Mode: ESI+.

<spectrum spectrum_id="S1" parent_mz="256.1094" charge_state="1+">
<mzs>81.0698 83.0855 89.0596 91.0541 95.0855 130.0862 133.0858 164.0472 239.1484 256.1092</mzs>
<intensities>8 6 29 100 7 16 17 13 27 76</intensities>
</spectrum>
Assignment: Low-mass fragments fit 130.0862 C6H12NO2+, 95.0855 C7H11+, 91.0541 C7H7+, 89.0596 C4H9O2+, 83.0855 C6H11+, 81.0698 C6H9+. Possible markers: 91.0541 (benzyl or tropylium), 89.0596 (polyethylene glycol unit). No formula scored well. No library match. Eluted at 61 s.

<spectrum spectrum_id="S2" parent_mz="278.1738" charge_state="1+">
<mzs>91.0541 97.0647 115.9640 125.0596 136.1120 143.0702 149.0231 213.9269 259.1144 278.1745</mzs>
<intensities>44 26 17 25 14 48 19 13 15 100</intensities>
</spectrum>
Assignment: Tentative composition C16H24NO3+. This scan alone may not settle the call. (p = 0.71). Eluted at 46 s.
Annotated peaks: m/z 91.0541 C7H7+ | m/z 97.0647 C6H9O+ | m/z 125.0596 C7H9O2+ | m/z 136.1120 C9H14N+ | m/z 143.0702 C7H11O3+ | m/z 149.0231 C8H5O3+ | m/z 278.1745 precursor

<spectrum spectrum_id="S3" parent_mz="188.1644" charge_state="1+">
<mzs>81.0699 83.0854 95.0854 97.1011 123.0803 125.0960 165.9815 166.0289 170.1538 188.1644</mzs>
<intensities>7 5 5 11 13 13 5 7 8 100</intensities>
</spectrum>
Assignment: Tentative composition C10H22NO2+. (p = 0.90). Eluted at 58 s.
Annotated peaks: m/z 81.0699 C6H9+ | m/z 83.0854 C6H11+ | m/z 95.0854 C7H11+ (C3H11NO2 lost) | m/z 97.1011 C7H13+ (C3H9NO2 lost) | m/z 125.0960 C8H13O+ (C2H9NO lost) | m/z 170.1538 C10H20NO+ (H2O lost) | m/z 188.1644 precursor

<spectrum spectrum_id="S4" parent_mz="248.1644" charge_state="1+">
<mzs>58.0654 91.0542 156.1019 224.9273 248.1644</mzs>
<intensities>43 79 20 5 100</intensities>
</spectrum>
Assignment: Ion C15H22NO2+, likely [M]+ of C15H22NO2; structure open. (p = 0.86). Eluted at 62 s.
Annotated peaks: m/z 58.0654 C3H8N+ | m/z 91.0542 C7H7+ | m/z 156.1019 C8H14NO2+ (C7H8 lost) | m/z 248.1644 precursor

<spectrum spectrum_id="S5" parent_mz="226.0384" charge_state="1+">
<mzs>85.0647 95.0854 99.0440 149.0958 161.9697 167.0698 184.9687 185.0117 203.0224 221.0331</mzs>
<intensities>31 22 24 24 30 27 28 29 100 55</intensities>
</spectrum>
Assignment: Low-mass fragments fit 99.0440 C5H7O2+, 85.0647 C5H9O+. No formula scored well. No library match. Eluted at 45 s.

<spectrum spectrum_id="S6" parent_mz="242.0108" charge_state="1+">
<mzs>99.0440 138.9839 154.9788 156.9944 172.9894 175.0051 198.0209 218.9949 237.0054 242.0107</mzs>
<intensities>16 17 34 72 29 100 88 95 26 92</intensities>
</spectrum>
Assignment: Reads as iron adduct ion (FeC8H12NO4+). (p = 0.80). Eluted at 45 s.

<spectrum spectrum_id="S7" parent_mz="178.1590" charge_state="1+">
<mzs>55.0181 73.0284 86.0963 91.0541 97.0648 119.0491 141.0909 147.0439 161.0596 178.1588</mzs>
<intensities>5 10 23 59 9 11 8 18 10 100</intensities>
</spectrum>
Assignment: Ion C12H20N+, likely [M]+ of C12H20N; structure open. (p = 0.82). Eluted at 40 s.
Annotated peaks: m/z 86.0963 C5H12N+ (C7H8 lost) | m/z 91.0541 C7H7+ (C5H13N lost) | m/z 178.1588 precursor
Ranked candidates for C12H20N [M]+: benzyl-dimethyl-propylazanium, CCC[N+](C)(C)Cc1ccccc1: 0.43 | benzyl-diethyl-methylazanium, CC[N+](C)(CC)Cc1ccccc1: 0.03 | none of these: 0.54

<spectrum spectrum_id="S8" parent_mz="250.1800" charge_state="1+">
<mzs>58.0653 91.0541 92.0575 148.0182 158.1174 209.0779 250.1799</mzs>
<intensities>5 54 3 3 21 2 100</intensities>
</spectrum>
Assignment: Ion C15H24NO2+, likely [M]+ of C15H24NO2; structure open. (p = 0.88). Eluted at 50 s.
Annotated peaks: m/z 58.0653 C3H8N+ | m/z 91.0541 C7H7+ | m/z 158.1174 C8H16NO2+ (C7H8 lost) | m/z 250.1799 precursor
Ranked candidates for C15H24NO2 [M]+: C[N+](C)(CCCCCC(=O)O)Cc1ccccc1 (in silico): 0.23 | none of these: 0.77

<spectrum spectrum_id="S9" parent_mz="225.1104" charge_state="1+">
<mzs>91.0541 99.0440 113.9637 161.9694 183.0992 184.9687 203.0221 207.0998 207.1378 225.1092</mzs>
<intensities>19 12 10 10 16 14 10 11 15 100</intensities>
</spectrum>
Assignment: Tentative composition C10H18NaO4+. This scan alone may not settle the call. (p = 0.79). Eluted at 48 s.
Annotated peaks: m/z 91.0541 C7H7+ | m/z 99.0440 C5H7O2+ | m/z 183.0992 C8H16NaO3+ (C2H2O lost) | m/z 207.0998 C10H16NaO3+ (H2O lost) | m/z 225.1092 precursor

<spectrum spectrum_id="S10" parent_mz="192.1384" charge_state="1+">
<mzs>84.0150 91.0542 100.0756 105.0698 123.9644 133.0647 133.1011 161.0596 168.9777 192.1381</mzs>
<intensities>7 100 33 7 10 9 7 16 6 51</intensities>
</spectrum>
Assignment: Ion C12H18NO+, likely [M+H]+ of C12H17NO; structure open. (p = 0.88). Eluted at 52 s.
Annotated peaks: m/z 91.0542 C7H7+ | m/z 100.0756 C5H10NO+ (C7H8 lost) | m/z 105.0698 C8H9+ (C4H9NO lost) | m/z 133.0647 C9H9O+ (C3H9N lost) | m/z 133.1011 C10H13+ (C2H5NO lost) | m/z 192.1381 precursor

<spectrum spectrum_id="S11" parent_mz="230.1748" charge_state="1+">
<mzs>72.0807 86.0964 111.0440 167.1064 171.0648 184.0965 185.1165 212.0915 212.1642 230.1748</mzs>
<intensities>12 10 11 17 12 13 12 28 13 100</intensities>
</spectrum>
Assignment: Composition C12H24NO3+; not identified further. (p = 0.91). Eluted at 58 s.
Annotated peaks: m/z 72.0807 C4H10N+ | m/z 86.0964 C5H12N+ | m/z 111.0440 C6H7O2+ | m/z 167.1064 C10H15O2+ (C2H9NO lost) | m/z 185.1165 C10H17O3+ (C2H7N lost) | m/z 212.1642 C12H22NO2+ (H2O lost) | m/z 230.1748 precursor

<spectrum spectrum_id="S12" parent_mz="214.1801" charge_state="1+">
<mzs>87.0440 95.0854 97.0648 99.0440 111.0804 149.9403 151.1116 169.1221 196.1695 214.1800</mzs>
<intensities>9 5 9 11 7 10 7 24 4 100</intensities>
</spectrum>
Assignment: Ion C12H24NO2+, likely [M+H]+ of C12H23NO2; structure open. (p = 0.82). Eluted at 43 s.
Annotated peaks: m/z 87.0440 C4H7O2+ | m/z 95.0854 C7H11+ | m/z 97.0648 C6H9O+ | m/z 99.0440 C5H7O2+ | m/z 111.0804 C7H11O+ | m/z 151.1116 C10H15O+ (C2H9NO lost) | m/z 169.1221 C10H17O2+ (C2H7N lost) | m/z 196.1695 C12H22NO+ (H2O lost) | m/z 214.1800 precursor

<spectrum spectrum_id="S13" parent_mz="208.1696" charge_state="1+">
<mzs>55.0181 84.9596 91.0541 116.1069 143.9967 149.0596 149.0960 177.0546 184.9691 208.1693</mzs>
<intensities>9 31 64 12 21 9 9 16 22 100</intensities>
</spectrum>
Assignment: Tentative composition C13H22NO+. Eluted at 40 s.

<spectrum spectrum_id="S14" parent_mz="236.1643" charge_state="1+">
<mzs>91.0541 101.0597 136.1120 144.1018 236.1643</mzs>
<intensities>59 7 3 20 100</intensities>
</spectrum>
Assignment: Ion C14H22NO2+, likely [M]+ of C14H22NO2; structure open. (p = 0.71). Eluted at 50 s.
Annotated peaks: m/z 91.0541 C7H7+ | m/z 101.0597 C5H9O2+ | m/z 136.1120 C9H14N+ | m/z 144.1018 C7H14NO2+ (C7H8 lost) | m/z 236.1643 precursor
Ranked candidates for C14H22NO2 [M]+: C[N+](C)(CCCCC(=O)O)Cc1ccccc1 (in silico): 0.17 | none of these: 0.83

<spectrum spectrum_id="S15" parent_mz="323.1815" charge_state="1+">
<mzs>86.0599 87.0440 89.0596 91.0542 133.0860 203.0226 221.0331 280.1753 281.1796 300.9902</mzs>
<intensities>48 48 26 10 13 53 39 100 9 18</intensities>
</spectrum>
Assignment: Neutral losses: HNCO to 280.1753. Low-mass fragments fit 133.0860 C6H13O3+, 91.0542 C7H7+, 89.0596 C4H9O2+, 87.0440 C4H7O2+, 86.0599 C4H8NO+. Possible markers: 89.0596 (polyethylene glycol unit). No formula scored well. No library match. Eluted at 39 s.

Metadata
Source given for the study: built environment
Instrument: Q Exactive
Surface location: water_fountain
Extract: 50% ethanol
Material: plastic surface swab
Method: C18 positive ESI Q Exactive Plus
Setting: research building
Title: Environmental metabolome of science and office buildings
